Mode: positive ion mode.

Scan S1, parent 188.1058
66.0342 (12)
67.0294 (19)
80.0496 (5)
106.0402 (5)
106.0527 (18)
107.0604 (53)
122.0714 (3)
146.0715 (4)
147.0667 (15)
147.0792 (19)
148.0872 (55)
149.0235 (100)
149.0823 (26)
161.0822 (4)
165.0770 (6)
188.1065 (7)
By mass alone: 149.0823 C7H9N4+, 148.0872 C8H10N3+, 147.0667 C7H7N4+, 66.0342 C4H4N+. No formula scored well. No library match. Elutes at 7.5 min.

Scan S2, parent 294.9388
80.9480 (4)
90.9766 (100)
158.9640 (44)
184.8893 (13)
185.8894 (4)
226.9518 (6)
Reads as inorganic or metal-containing ion. Estimated probability 0.80. Elutes at 7.0 min.

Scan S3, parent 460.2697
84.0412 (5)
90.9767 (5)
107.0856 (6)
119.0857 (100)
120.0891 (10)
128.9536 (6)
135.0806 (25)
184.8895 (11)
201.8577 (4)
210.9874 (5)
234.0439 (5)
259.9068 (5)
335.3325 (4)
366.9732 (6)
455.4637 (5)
By mass alone: 135.0806 C9H11O+, 119.0857 C9H11+, 107.0856 C8H11+. No formula scored well. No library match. Elutes at 7.1 min.

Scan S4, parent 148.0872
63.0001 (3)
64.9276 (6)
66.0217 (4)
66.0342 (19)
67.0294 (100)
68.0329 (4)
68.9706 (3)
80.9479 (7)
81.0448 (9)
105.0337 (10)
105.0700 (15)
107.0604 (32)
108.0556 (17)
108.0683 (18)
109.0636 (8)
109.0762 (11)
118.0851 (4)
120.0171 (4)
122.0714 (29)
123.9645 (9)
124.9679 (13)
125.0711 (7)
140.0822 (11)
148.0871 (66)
Ranked ion formulas (unconfirmed): C8H10N3+ 0.71. Assuming C8H10N3+: fragments: 122.0714 C6H8N3+, 109.0762 C6H9N2+, 108.0556 C5H6N3+, 107.0604 C6H7N2+, 81.0448 C4H5N2+, 67.0294 C3H3N2+, 66.0342 C4H4N+. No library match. Elutes at 7.0 min.

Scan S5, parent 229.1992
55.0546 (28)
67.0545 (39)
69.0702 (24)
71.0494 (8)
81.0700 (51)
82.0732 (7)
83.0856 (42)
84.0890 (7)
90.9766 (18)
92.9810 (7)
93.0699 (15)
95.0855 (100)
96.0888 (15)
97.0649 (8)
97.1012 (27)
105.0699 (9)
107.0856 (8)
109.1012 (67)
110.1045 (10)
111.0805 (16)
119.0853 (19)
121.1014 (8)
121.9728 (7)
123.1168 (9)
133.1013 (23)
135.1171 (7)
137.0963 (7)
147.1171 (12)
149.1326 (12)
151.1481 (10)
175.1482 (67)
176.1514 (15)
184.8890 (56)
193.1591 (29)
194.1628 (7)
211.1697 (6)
Composition C13H26NO2+; not identified further. What was isolated is the M+1 isotope of that ion. Estimated probability 0.98. Elutes at 6.9 min.

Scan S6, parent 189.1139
56.0500 (6) (C3H6N+)
66.0342 (15) (C4H4N+)
67.0294 (45) (C3H3N2+)
80.0497 (18) (C5H6N+)
81.0449 (6) (C4H5N2+)
83.0606 (4) (C4H7N2+)
85.0399 (3)
95.0606 (5) (C5H7N2+ (loss of C5H6N2))
97.0761 (3)
106.0528 (10)
107.0605 (60) (C6H7N2+ (loss of C4H6N2))
108.0559 (13) (C5H6N3+ (loss of C5H7N))
110.0715 (10) (C5H8N3+ (loss of C5H5N))
120.9653 (4)
121.9732 (9)
122.0712 (14) (C6H8N3+ (loss of C4H5N))
124.0874 (12) (C6H10N3+ (loss of C4H3N))
125.0717 (4)
132.0562 (5) (C7H6N3+ (loss of C3H7N))
134.0715 (4)
136.0874 (6) (C7H10N3+ (loss of C3H3N))
136.1692 (4)
141.0536 (4)
147.0666 (14) (C7H7N4+ (loss of C3H6))
147.0794 (7)
147.9314 (8)
148.0871 (100) (C8H10N3+ (loss of C2H3N))
149.0823 (97) (C7H9N4+ (loss of C3H4))
150.0903 (8)
150.1032 (4)
163.0980 (8) (C8H11N4+ (loss of C2H2))
165.0776 (5)
173.0828 (11) (C9H9N4+ (loss of CH4))
174.0906 (4)
187.0985 (4)
189.1140 (32) (C10H13N4+ (precursor))
Best ion formula, uncertain: C10H13N4+. Estimated probability 0.69. Elutes at 7.3 min.

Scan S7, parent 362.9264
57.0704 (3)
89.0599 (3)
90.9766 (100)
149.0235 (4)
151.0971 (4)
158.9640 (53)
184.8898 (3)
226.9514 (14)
Reads as salt cluster ion (C5H5O10Na6+). Estimated probability 0.94. Elutes at 7.2 min.

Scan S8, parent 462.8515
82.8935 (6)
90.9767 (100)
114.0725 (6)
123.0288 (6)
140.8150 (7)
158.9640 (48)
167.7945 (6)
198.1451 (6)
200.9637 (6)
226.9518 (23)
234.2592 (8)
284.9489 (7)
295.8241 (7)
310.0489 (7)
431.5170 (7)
Reads as salt cluster ion (C4H8O10Cl2Na6K+). Estimated probability 0.87. Elutes at 7.2 min.

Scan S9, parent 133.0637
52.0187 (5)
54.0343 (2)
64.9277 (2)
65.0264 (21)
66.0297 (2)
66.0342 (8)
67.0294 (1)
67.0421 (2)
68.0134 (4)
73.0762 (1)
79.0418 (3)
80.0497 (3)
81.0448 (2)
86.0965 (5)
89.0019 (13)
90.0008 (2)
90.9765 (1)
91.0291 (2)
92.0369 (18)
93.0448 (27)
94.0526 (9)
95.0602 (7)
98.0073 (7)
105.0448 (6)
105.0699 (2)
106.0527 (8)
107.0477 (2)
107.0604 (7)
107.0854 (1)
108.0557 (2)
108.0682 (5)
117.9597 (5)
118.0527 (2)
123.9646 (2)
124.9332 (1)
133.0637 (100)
Losses from the precursor: HCN to 106.0527. By mass alone: 105.0699 C8H9+, 105.0448 C6H5N2+, 93.0448 C5H5N2+, 91.0291 C5H3N2+, 86.0965 C5H12N+, 67.0294 C3H3N2+, 66.0342 C4H4N+. No formula scored well. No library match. Elutes at 7.3 min.

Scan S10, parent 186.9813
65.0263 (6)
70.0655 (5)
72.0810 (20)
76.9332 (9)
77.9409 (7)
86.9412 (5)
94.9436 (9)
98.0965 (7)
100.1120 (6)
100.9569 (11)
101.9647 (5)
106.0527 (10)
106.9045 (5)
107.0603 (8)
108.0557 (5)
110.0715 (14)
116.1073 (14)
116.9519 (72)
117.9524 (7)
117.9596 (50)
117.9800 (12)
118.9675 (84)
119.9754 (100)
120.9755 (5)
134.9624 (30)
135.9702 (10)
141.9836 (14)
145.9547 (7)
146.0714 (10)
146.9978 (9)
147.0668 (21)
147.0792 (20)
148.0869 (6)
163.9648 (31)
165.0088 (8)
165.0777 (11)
Reads as inorganic or metal-containing ion. Estimated probability 0.80. Elutes at 7.1 min.

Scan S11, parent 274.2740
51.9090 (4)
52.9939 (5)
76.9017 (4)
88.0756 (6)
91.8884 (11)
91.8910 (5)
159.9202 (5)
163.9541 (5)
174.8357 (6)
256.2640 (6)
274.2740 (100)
Composition C16H36NO2+; not identified further. Elutes at 6.9 min.

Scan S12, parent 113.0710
54.0343 (14) (C3H4N+ (loss of C2H5NO))
55.0547 (4)
56.0500 (9) (C3H6N+ (loss of C2H3NO))
58.0656 (19) (C3H8N+ (loss of C2HNO))
59.0609 (3)
60.0448 (3)
68.0497 (7) (C4H6N+ (loss of CH3NO))
69.0450 (9) (C3H5N2+ (loss of C2H4O))
69.0702 (5)
70.0654 (52) (C4H8N+ (loss of HNCO))
71.0494 (4)
71.0607 (18) (C3H7N2+ (loss of C2H2O))
71.0687 (4)
72.0810 (18)
73.0763 (7)
79.0544 (7)
83.0605 (100) (C4H7N2+ (loss of CH2O))
84.0638 (4)
85.0761 (6) (C4H9N2+ (loss of CO))
89.0020 (11)
95.0604 (31) (C5H7N2+ (loss of H2O))
96.0807 (38)
97.0761 (12)
97.0843 (3)
98.0073 (6)
113.0710 (39) (C5H9N2O+ (precursor))
C5H9N2O+; most likely C5H8N2O as [M+H]+. No structure assigned. Estimated probability 0.76. Elutes at 7.0 min.

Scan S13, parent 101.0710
56.0499 (4) (C3H6N+ (loss of CH3NO))
58.0656 (7) (C3H8N+ (loss of HNCO))
59.0608 (100) (C2H7N2+ (loss of C2H2O))
60.0448 (15) (C2H6NO+ (loss of C2H3N))
72.0810 (3)
74.0966 (13)
101.0710 (8) (C4H9N2O+ (precursor))
C4H9N2O+; most likely C4H8N2O as [M+H]+. No structure assigned. Estimated probability 0.80. Elutes at 7.5 min.

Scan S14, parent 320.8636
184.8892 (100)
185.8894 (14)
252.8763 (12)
Reads as inorganic or metal-containing ion. Estimated probability 0.80. Elutes at 6.9 min.

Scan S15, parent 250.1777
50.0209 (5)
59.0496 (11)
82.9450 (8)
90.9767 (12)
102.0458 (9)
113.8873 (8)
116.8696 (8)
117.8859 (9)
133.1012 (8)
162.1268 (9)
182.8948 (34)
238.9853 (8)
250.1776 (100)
Composition C13H25NNaO2+; not identified further. Another ion of the same compound would help confirm this. Elutes at 6.9 min.

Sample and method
Organism: Homo sapiens
Instrument: Q Exactive
Study design: Pilot test of skin swab samples from people analysed by untargeted LC-MS/MS.
Preparation in this study: Swab extracts dissolved in methanol:water (50:50); 5 ul injection; Q Exactive Thermo mass spectrometer, LC-MS/MS.
Sample: material: skin swab; extract: methanol:water (50:50); method: Q Exactive, LC-MS/MS
Data set: CMI Loreal pilot swab samples test
Repository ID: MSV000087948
